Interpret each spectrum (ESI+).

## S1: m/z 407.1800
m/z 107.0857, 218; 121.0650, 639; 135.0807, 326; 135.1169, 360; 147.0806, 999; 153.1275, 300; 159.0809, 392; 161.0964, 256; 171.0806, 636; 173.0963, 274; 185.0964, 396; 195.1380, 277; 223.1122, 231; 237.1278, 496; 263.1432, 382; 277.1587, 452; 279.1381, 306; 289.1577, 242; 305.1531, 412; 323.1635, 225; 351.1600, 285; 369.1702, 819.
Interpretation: Fragments with one fitting formula: 135.1169 C10H15+, 135.0807 C9H11O+, 121.0650 C8H9O+, 107.0857 C8H11+. Elutes at 3.5 min.

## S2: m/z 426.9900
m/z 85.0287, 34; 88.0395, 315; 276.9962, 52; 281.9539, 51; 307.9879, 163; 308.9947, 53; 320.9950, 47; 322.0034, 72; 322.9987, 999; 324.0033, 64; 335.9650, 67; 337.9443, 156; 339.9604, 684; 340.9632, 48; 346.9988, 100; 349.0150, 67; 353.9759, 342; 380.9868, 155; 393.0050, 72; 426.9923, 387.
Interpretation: Tentative formulas, best first: C15H11N2O9S2+ 0.83; C17H13Cl2N2O5S+ 0.09. If right, neutral C15H10N2O9S2, [M+H]+. If C15H11N2O9S2+: main product ions: 393.0050 C15H9N2O9S+, 380.9868 C14H9N2O7S2+, 353.9759 C13H8NO7S2+, 322.9987 C12H7N2O7S+, 322.0034 C13H8NO7S+. Elutes at 3.4 min.

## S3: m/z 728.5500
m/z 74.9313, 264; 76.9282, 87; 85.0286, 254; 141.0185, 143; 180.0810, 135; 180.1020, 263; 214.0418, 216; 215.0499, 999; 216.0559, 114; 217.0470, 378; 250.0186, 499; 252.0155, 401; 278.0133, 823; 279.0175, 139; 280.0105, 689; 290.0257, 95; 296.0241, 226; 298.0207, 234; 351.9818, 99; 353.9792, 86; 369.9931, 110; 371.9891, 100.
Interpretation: Fragments with one fitting formula: 85.0286 C4H5O2+. Elutes at 4.0 min.

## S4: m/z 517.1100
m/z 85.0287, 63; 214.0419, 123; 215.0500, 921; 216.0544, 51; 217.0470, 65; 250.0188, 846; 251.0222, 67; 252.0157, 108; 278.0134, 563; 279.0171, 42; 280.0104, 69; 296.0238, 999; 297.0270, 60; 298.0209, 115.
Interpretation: Fragments with one fitting formula: 85.0287 C4H5O2+. Tentative formulas, best first: C15H27N4O12P2+ 0.33. Elutes at 4.0 min.

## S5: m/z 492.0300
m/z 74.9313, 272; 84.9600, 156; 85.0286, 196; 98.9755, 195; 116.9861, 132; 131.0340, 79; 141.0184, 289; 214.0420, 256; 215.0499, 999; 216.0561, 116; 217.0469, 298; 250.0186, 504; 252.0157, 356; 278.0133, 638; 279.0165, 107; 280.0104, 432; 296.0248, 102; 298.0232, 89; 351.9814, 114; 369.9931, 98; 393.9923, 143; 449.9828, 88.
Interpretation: Fragments with one fitting formula: 85.0286 C4H5O2+. Elutes at 4.0 min.

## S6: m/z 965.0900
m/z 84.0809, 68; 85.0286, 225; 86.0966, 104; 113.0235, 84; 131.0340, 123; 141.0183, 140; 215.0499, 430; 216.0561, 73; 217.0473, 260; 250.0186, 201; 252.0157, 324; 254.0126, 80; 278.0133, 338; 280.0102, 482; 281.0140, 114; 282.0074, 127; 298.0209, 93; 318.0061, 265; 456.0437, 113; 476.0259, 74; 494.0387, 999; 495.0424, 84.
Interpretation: Fragments with one fitting formula: 113.0235 C5H5O3+, 86.0966 C5H12N+, 85.0286 C4H5O2+, 84.0809 C5H10N+. Elutes at 4.0 min.

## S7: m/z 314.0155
m/z 60.0813, 72; 67.0546, 37; 81.0702, 41 = C6H9+; 85.0287, 736 = C4H5O2+; 86.0320, 216; 87.0326, 31; 109.1014, 57; 110.1046, 42; 123.1169, 33; 152.1155, 32; 230.0371, 419; 231.0447, 999 = C13H10ClNO+•; 232.0338, 306 = C13H8ClFN+ (CH3ClO2 lost); 232.0507, 125; 233.0418, 909 = C13H9ClFN+•; 234.0452, 58; 254.1469, 62; 267.0167, 88; 268.0105, 759 = C13H9Cl2FN+ (CH2O2 lost); 269.0136, 43; 296.0052, 121 = C14H9Cl2FNO+ (H2O lost); 314.0164, 36 = precursor.
Interpretation: Ion formula probably C14H11Cl2FNO2+. Confidence 0.53. Elutes at 3.4 min.
Ranked candidates for C14H10Cl2FNO2 [M+H]+: 2-[2-(2,6-dichloroanilino)-5-fluorophenyl]acetic acid, O=C(O)Cc1cc(F)ccc1Nc1c(Cl)cccc1Cl (8%); 2-[2-(2,6-dichloro-4-fluoroanilino)phenyl]acetic acid, O=C(O)Cc1ccccc1Nc1c(Cl)cc(F)cc1Cl (5%); something else (87%)

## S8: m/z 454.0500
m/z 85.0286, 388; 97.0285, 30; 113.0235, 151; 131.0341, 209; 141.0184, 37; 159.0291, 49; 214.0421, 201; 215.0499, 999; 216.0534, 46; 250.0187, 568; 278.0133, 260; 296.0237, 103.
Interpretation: Fragments with one fitting formula: 113.0235 C5H5O3+, 85.0286 C4H5O2+. Tentative formulas, best first: C13H17N3O13P+ 0.16. Elutes at 3.9 min.

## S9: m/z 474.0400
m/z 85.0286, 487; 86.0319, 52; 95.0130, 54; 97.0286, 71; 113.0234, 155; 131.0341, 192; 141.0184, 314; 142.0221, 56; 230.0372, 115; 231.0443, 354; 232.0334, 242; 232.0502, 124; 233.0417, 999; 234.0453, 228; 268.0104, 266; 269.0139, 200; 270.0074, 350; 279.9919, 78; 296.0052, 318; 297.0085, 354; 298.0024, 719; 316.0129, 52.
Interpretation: Fragments with one fitting formula: 113.0234 C5H5O3+, 97.0286 C5H5O2+, 95.0130 C5H3O2+, 85.0286 C4H5O2+. Elutes at 3.5 min.

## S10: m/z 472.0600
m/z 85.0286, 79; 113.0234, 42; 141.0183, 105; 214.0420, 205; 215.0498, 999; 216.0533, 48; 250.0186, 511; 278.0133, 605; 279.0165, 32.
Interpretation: Fragments with one fitting formula: 85.0286 C4H5O2+. Tentative formulas, best first: C13H19N3O14P+ 0.09. Elutes at 3.8 min.

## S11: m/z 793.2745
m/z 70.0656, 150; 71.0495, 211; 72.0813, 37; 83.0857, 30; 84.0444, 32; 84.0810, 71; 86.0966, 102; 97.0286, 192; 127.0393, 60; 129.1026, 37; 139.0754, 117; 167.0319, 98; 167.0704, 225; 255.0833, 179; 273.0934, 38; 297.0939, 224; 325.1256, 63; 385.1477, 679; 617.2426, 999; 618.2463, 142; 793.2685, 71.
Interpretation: Neutral losses: C6H8O6 to 617.2426. Fragments with one fitting formula: 127.0393 C6H7O3+, 97.0286 C5H5O2+, 86.0966 C5H12N+, 84.0810 C5H10N+, 71.0495 C4H7O+, 70.0656 C4H8N+. Elutes at 3.7 min.

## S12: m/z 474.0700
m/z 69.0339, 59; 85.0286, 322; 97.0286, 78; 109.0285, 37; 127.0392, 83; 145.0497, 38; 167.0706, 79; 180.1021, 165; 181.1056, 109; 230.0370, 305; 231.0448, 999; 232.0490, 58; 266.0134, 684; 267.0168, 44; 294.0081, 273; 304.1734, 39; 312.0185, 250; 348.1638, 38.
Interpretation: Neutral losses: C6H10O5 to 312.0185, C6H12O6 to 294.0081. Fragments with one fitting formula: 127.0392 C6H7O3+, 97.0286 C5H5O2+, 85.0286 C4H5O2+, 69.0339 C4H5O+. Tentative formulas, best first: C18H20NO12S+ 0.25. Elutes at 3.2 min.

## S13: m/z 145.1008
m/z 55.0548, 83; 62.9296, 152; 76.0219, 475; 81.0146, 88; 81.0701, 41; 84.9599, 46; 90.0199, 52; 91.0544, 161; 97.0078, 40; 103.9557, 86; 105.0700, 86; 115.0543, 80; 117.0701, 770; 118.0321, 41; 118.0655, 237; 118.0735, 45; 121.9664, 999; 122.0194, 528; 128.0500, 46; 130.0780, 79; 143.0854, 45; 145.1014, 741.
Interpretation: Ion formula probably C11H13+. May be an in-source fragment. Much of the strong signal is not assigned to this ion. Elutes at 3.3 min.

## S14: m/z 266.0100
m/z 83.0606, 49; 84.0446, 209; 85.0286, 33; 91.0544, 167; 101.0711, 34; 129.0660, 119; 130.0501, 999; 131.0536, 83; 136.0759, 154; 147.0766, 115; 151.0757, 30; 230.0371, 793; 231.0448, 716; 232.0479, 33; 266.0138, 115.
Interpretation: Fragments with one fitting formula: 91.0544 C7H7+. Elutes at 3.4 min.

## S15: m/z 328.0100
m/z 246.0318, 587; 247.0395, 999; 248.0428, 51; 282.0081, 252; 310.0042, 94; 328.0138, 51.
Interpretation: Tentative formulas, best first: C16H10NO3S2+ 0.12. Elutes at 3.4 min.

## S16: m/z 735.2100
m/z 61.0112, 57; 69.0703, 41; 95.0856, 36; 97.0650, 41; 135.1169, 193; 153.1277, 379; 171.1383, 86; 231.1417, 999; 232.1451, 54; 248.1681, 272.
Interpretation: Fragments with one fitting formula: 171.1383 C10H19O2+, 153.1277 C10H17O+, 135.1169 C10H15+. Elutes at 3.6 min.

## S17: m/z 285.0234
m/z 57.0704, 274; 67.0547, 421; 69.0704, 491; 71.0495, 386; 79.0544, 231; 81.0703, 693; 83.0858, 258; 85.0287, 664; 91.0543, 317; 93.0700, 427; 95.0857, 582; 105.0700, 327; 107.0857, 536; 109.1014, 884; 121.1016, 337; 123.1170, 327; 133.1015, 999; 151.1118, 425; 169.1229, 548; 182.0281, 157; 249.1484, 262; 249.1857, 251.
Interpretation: Fragments with one fitting formula: 85.0287 C4H5O2+, 83.0858 C6H11+, 81.0703 C6H9+, 79.0544 C6H7+, 71.0495 C4H7O+, 69.0704 C5H9+, 67.0547 C5H7+, 57.0704 C4H9+. Tentative formulas, best first: C11H14BrN2O2+ 0.44. Elutes at 4.0 min.

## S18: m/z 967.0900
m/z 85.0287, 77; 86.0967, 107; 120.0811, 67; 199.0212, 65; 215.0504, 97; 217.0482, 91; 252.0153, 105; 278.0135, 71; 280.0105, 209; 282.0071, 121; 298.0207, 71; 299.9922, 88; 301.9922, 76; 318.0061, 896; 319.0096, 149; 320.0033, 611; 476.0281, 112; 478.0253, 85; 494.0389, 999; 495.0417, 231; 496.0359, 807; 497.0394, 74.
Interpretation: Fragments with one fitting formula: 120.0811 C8H10N+, 86.0967 C5H12N+, 85.0287 C4H5O2+. Elutes at 4.0 min.

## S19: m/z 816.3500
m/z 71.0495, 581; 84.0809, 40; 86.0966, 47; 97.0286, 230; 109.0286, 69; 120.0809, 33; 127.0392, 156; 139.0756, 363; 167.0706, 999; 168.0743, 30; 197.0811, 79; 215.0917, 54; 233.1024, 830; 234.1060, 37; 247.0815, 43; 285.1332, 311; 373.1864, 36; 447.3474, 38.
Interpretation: Fragments with one fitting formula: 127.0392 C6H7O3+, 109.0286 C6H5O2+, 97.0286 C5H5O2+, 71.0495 C4H7O+. Elutes at 4.0 min.

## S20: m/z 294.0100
m/z 69.0703, 18; 81.0702, 14; 93.0700, 14; 95.0856, 14; 109.1014, 13; 121.1012, 14; 132.0445, 60 = C8H6NO+; 159.1173, 15; 167.0732, 27 = C12H9N+•; 168.1023, 17; 187.9667, 32 = C7H4Cl2NO+; 197.0809, 16; 202.0419, 17 = C12H9ClN+ (C2HClO2 lost); 213.0782, 21; 224.0709, 88 = C14H10NO2+ (Cl2 lost); 230.0371, 248 = C13H9ClNO+ (CHClO lost); 231.0448, 229 = C13H10ClNO+•; 241.0290, 15; 259.0396, 36 = C14H10ClNO2+•; 266.0137, 36 = C13H10Cl2NO+ (CO lost); 275.9977, 45 = C14H8Cl2NO+ (H2O lost); 294.0084, 999 = precursor.
Interpretation: Ion formula probably C14H10Cl2NO2+. Confidence 0.80. Elutes at 3.3 min.
Ranked candidates for C14H11Cl2NO3 [M+H-H2O]+: 4`-Hydroxy Diclofenac, O=C(O)Cc1ccccc1Nc1c(Cl)cc(O)cc1Cl (18%); 3'-hydroxydiclofenac, O=C(O)Cc1ccccc1Nc1c(Cl)ccc(O)c1Cl (6%); 5-Hydroxy Diclofenac, O=C(O)Cc1cc(O)ccc1Nc1c(Cl)cccc1Cl (5%); something else (71%)

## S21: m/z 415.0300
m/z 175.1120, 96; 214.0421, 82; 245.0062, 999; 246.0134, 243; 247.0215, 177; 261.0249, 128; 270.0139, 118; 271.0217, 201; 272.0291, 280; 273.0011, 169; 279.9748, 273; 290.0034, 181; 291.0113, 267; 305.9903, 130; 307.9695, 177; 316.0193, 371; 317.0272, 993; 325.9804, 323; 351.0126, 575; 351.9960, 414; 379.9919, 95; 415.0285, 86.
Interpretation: Tentative formulas, best first: C13H17KN2O9P+ 0.18. Elutes at 3.2 min.

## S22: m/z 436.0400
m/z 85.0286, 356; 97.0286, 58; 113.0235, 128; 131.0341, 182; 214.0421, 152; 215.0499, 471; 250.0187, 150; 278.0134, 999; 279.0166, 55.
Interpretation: Fragments with one fitting formula: 113.0235 C5H5O3+, 97.0286 C5H5O2+, 85.0286 C4H5O2+. Elutes at 4.0 min.

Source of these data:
Sample origin: Homo sapiens
MS platform: Q Exactive
Material: urine
Method: C18 positive ESI, Q Exactive
Clinical group: healthy
Extract: methanol
Dataset: Amerindians UrbanizationGradient
Accession: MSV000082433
